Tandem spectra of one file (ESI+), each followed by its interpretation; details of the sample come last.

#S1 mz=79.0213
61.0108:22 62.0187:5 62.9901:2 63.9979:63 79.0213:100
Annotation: [M+H]+ of C2H6OS: Dimethyl sulfoxide, C[S+](C)[O-]. Estimated probability 0.90. RT = 1025 s.
Assigned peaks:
- 61.0108: C2H5S+
- 79.0213: C2H7OS+ precursor
Chance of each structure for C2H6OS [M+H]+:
- Dimethyl sulfoxide, C[S+](C)[O-] 0.90
- not listed 0.10

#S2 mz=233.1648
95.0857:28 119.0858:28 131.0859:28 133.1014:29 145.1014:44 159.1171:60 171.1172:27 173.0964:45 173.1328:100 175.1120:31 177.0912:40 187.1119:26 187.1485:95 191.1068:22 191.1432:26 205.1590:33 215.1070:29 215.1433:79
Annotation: Best ion formula, uncertain: C14H21N2O+. This ion alone may not settle the call. Estimated probability 0.82. RT = 1021 s.
Assigned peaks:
- 95.0857: C7H11+
- 119.0858: C9H11+
- 131.0859: C10H11+
- 133.1014: C10H13+
- 145.1014: C11H13+
- 159.1171: C12H15+
- 171.1172: C13H15+
- 173.0964: C12H13O+
- 173.1328: C13H17+
- 175.1120: C12H15O+
- 187.1119: C13H15O+
- 191.1432: C13H19O+

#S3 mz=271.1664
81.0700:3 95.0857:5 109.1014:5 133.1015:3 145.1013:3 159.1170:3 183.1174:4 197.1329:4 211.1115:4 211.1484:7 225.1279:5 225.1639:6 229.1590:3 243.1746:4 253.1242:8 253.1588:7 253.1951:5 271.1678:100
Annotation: C16H24NaO2+; most likely C16H24O2 as [M+Na]+. No structure assigned. This ion alone may not settle the call. Estimated probability 0.74. RT = 1027 s.
Assigned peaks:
- 81.0700: C6H9+
- 95.0857: C7H11+
- 109.1014: C8H13+
- 133.1015: C10H13+
- 145.1013: C11H13+
- 159.1170: C12H15+
- 183.1174: C14H15+
- 197.1329: C15H17+
- 211.1484: C16H19+
- 229.1590: C16H21O+
- 271.1678: C16H24NaO2+ precursor

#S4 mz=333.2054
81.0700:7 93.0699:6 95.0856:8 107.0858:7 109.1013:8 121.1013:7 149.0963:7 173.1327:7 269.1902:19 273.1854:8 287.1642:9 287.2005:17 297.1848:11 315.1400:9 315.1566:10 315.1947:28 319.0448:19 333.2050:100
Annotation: C20H29O4+; most likely C20H28O4 as [M+H]+. No structure assigned. Estimated probability 0.84. RT = 1029 s.
Assigned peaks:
- 81.0700: C6H9+
- 93.0699: C7H9+
- 95.0856: C7H11+
- 107.0858: C8H11+
- 109.1013: C8H13+
- 121.1013: C9H13+
- 149.0963: C10H13O+
- 173.1327: C13H17+
- 269.1902: C19H25O+
- 273.1854: C18H25O2+
- 287.1642: C18H23O3+
- 287.2005: C19H27O2+
- 297.1848: C20H25O2+
- 315.1947: C20H27O3+
- 333.2050: C20H29O4+ precursor

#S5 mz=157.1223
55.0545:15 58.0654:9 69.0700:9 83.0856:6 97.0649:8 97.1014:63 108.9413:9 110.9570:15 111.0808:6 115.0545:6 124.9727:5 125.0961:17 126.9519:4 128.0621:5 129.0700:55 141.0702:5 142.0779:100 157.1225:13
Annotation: C9H17O2+; most likely C9H16O2 as [M+H]+. No structure assigned. RT = 1029 s

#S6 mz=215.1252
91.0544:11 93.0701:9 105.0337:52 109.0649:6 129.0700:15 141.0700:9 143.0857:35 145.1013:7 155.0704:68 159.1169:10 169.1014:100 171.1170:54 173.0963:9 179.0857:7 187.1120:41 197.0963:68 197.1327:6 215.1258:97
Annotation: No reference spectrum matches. No confident formula. RT = 1027 s

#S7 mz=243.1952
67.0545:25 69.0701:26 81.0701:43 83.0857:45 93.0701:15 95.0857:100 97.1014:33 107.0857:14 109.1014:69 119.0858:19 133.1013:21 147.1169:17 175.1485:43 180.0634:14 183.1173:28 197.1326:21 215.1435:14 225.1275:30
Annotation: Best ion formula, uncertain: C14H27O3+. Estimated probability 0.81. RT = 1019 s.
Assigned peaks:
- 67.0545: C5H7+
- 69.0701: C5H9+
- 81.0701: C6H9+
- 83.0857: C6H11+
- 93.0701: C7H9+
- 95.0857: C7H11+
- 97.1014: C7H13+
- 107.0857: C8H11+
- 109.1014: C8H13+
- 119.0858: C9H11+
- 133.1013: C10H13+
- 147.1169: C11H15+
- 175.1485: C13H19+

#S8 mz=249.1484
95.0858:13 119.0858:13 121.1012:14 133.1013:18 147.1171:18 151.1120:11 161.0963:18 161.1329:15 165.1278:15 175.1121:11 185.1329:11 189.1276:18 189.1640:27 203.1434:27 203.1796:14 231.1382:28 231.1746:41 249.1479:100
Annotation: C15H21O3+; most likely C15H20O3 as [M+H]+. No structure assigned. Estimated probability 0.88. RT = 1022 s.
Assigned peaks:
- 95.0858: C7H11+
- 119.0858: C9H11+
- 121.1012: C9H13+
- 133.1013: C10H13+
- 147.1171: C11H15+
- 151.1120: C10H15O+
- 161.0963: C11H13O+
- 161.1329: C12H17+
- 165.1278: C11H17O+
- 175.1121: C12H15O+
- 185.1329: C14H17+
- 189.1276: C13H17O+
- 203.1434: C14H19O+
- 231.1382: C15H19O2+
- 249.1479: C15H21O3+ precursor

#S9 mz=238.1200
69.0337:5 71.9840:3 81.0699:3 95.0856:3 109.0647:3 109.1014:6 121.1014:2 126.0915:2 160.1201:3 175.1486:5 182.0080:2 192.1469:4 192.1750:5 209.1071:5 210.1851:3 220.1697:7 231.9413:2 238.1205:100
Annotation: Composition C14H17NNaO+; not identified further. This ion alone may not settle the call. RT = 1018 s

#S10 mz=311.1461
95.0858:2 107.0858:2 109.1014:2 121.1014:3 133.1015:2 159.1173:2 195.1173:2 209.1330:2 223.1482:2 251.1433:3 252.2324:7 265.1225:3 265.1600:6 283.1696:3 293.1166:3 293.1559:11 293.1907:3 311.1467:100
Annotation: Best ion formula, uncertain: C14H24NaO6+. The call may need more than this one scan. RT = 1018 s

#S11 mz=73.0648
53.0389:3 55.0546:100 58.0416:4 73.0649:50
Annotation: C4H9O+; most likely C4H8O as [M+H]+. No structure assigned. Estimated probability 0.95. RT = 1019 s.
Assigned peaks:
- 55.0546: C4H7+
- 73.0649: C4H9O+ precursor
Chance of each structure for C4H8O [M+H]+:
- Butanone, CCC(C)=O 0.47
- 2-methylpropanal, CC(C)C=O 0.11
- not listed 0.42

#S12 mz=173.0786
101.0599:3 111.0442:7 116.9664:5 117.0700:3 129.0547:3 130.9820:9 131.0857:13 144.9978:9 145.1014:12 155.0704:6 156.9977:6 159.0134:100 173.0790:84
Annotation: Best ion formula, uncertain: C6H14NaO4+. This ion alone may not settle the call. RT = 1021 s

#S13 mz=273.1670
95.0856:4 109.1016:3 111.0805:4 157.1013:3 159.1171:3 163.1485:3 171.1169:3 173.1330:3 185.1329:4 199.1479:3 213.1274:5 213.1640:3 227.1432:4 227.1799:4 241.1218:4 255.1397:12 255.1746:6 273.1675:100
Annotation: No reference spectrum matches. No confident formula. By mass alone: 173.1330 C13H17+, 171.1169 C13H15+, 163.1485 C12H19+, 159.1171 C12H15+, 157.1013 C12H13+, 109.1016 C8H13+, 95.0856 C7H11+. RT = 1026 s

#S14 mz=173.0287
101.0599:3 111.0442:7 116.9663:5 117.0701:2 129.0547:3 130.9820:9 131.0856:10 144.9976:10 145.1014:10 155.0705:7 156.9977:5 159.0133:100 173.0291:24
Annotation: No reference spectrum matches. No confident formula. By mass alone: 111.0442 C6H7O2+. RT = 1028 s

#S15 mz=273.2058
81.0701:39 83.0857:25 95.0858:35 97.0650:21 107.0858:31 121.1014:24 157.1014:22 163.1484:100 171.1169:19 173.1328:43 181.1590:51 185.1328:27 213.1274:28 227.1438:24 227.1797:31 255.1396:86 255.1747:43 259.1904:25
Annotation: C15H29O4+; most likely C15H28O4 as [M+H]+. No structure assigned. Class: Fatty Acyls. This scan alone may not settle the call. Estimated probability 0.89. RT = 1020 s.
Assigned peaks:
- 81.0701: C6H9+
- 83.0857: C6H11+
- 95.0858: C7H11+
- 97.0650: C6H9O+
- 107.0858: C8H11+
- 121.1014: C9H13+
- 157.1014: C12H13+
- 163.1484: C12H19+
- 171.1169: C13H15+
- 173.1328: C13H17+
- 181.1590: C12H21O+
- 185.1328: C14H17+
- 259.1904: C14H27O4+
Chance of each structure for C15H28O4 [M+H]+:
- Dimethyl brassylate, COC(=O)CCCCCCCCCCCC(=O)OC 0.12
- not listed 0.88

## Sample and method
Mass spectrometer: Q Exactive HF
Preparation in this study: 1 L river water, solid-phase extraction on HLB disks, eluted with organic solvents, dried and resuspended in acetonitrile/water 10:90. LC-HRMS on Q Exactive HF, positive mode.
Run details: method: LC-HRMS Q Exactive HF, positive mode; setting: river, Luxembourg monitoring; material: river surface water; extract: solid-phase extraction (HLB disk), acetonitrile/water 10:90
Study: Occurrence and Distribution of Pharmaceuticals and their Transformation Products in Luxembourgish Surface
